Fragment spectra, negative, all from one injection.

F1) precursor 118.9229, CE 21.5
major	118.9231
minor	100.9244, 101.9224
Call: Reads as inorganic or metal-containing ion. This scan alone may not settle the call. The spectrum may be mixed. It comes off at 1.3 min.

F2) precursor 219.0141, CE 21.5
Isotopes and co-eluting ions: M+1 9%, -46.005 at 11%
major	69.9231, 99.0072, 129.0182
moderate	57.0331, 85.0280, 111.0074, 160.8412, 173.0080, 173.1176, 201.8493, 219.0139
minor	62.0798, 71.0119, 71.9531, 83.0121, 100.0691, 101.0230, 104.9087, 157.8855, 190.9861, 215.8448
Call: Best ion formula, uncertain: C7H7O8-. It comes off at 1.2 min.

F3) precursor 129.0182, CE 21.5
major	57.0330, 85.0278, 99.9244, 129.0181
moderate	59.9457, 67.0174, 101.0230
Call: Reads as inorganic or metal-containing ion. This scan alone may not settle the call. The spectrum may be mixed. It comes off at 1.1 min.

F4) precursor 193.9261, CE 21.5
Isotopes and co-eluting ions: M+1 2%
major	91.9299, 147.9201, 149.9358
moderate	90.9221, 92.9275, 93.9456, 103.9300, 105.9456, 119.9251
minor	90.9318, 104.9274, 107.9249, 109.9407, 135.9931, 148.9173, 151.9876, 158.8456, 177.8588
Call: Reads as inorganic or metal-containing ion. It comes off at 1.2 min.

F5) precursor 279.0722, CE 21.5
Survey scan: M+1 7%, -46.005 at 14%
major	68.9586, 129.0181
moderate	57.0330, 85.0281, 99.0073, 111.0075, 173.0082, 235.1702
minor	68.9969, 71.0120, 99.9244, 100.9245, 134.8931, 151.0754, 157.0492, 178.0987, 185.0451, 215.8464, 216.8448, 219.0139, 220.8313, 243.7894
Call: Composition C10H15O9-; not identified further. It comes off at 1.2 min.

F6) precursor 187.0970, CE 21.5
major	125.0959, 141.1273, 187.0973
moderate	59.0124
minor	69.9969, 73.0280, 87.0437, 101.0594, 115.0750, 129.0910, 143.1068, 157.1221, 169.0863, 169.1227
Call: Best ion formula, uncertain: C9H15O4-. The spectrum may be mixed. It comes off at 1.2 min.

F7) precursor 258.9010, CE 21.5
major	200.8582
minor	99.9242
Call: Reads as inorganic or metal-containing ion. It comes off at 1.2 min.

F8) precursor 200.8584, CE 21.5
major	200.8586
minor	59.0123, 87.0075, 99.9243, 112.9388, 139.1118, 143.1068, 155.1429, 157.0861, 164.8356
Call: Reads as inorganic or metal-containing ion. This scan alone may not settle the call. It comes off at 1.3 min.

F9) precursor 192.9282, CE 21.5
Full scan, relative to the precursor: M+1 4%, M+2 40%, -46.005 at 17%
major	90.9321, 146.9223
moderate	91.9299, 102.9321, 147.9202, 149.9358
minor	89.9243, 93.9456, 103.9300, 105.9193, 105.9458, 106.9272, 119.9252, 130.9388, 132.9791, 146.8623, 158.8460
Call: Reads as inorganic or metal-containing ion. It comes off at 1.2 min.

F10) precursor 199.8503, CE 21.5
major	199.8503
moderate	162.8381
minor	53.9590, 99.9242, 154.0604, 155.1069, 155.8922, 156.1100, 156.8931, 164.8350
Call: Reads as inorganic or metal-containing ion. The spectrum may be mixed. It comes off at 1.3 min.

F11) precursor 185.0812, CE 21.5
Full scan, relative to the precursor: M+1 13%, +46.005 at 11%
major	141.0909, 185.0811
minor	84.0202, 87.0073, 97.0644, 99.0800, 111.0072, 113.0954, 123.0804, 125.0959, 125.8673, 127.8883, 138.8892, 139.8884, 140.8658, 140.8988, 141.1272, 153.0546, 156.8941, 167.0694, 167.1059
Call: Ion C9H13O4-, likely [M-H]- of C9H14O4; structure open. It comes off at 1.2 min.

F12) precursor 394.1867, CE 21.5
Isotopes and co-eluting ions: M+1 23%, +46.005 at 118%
major	334.1663 [C18H24NO5- (C2H4O2 lost)], 394.1860 [C20H28NO7- (precursor)]
moderate	337.1169 [C16H19NO7-•], 358.0884
minor	99.0072, 99.9248, 112.0026, 116.9273, 171.9464, 172.9472, 265.1491, 276.1614, 294.1714, 338.1248, 358.1672, 376.0966
Call: Best ion formula, uncertain: C20H28NO7-. It comes off at 1.3 min.

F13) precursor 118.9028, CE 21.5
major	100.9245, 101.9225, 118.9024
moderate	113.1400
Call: Reads as inorganic or metal-containing ion. This scan alone may not settle the call. It comes off at 1.2 min.

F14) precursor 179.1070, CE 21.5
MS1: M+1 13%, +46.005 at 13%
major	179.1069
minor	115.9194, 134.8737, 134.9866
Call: Reads as inorganic or metal-containing ion. This scan alone may not settle the call. It comes off at 1.2 min.

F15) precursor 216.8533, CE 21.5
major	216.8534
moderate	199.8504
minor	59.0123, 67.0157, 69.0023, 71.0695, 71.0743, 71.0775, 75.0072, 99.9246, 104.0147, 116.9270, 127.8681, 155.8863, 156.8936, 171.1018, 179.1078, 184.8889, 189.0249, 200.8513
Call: Reads as inorganic or metal-containing ion. It comes off at 1.3 min.

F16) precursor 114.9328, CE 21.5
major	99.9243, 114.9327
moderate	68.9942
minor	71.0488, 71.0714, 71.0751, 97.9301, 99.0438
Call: Reads as inorganic or metal-containing ion. This scan alone may not settle the call. The spectrum may be mixed. It comes off at 1.1 min.

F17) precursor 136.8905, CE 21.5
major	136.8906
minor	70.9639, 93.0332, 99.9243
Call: Reads as inorganic or metal-containing ion. This scan alone may not settle the call. It comes off at 1.3 min.

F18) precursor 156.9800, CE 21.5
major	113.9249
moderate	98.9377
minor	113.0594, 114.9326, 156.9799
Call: Reads as inorganic or metal-containing ion. It comes off at 1.3 min.

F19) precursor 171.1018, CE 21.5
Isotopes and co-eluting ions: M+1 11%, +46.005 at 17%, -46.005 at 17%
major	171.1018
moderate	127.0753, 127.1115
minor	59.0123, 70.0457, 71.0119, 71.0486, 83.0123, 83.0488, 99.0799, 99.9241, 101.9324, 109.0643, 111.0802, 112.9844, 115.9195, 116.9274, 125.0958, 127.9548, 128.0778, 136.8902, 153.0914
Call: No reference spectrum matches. Formula: undetermined. Precursor loses H2O to 153.0914, CO2 to 127.1115. It comes off at 1.2 min.

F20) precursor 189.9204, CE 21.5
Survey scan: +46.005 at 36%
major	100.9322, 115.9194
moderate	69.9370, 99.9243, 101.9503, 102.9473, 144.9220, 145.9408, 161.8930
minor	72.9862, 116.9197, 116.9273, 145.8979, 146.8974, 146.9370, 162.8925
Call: Reads as inorganic or metal-containing ion. It comes off at 1.1 min.

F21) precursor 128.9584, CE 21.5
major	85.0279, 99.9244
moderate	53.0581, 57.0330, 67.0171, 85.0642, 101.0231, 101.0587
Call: Reads as inorganic or metal-containing ion. This scan alone may not settle the call. The spectrum may be mixed. It comes off at 1.2 min.

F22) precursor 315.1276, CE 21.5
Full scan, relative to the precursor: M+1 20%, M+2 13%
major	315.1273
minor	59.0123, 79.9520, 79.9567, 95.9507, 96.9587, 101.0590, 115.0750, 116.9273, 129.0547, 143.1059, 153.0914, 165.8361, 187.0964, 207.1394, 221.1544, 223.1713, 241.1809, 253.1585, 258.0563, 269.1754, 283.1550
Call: Ion C15H23O5S-, likely [M-H]- of C15H24O5S; structure open. It comes off at 1.2 min.

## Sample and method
Organism or sample type: Solanum lycopersicum
MS platform: Thermo Q Exactive Plus Orbitrap
Method: C30 reversed phase, negative mode
Strain: Moneymaker
Material: roots
Extract: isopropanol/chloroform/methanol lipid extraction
Treatment: control (no waterlogging)
Sample: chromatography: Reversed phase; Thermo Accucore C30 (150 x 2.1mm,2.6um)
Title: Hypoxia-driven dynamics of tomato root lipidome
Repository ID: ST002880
